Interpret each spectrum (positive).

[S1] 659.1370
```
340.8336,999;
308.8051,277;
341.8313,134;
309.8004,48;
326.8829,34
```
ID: Reads as inorganic or metal-containing ion. Eluted at 6.1 min.

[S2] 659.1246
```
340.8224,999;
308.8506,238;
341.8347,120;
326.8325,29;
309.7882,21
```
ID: Reads as inorganic or metal-containing ion. Eluted at 6.2 min.

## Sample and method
Organism: Fungi
MS platform: amaZon X
Preparation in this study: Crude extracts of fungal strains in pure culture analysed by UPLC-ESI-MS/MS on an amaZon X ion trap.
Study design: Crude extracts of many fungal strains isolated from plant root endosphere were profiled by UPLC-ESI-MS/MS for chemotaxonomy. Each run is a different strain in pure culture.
Sample: setting: root endosphere isolate; method: UPLC-ESI-MS/MS, amaZon X; material: crude extract of pure fungal culture
Project: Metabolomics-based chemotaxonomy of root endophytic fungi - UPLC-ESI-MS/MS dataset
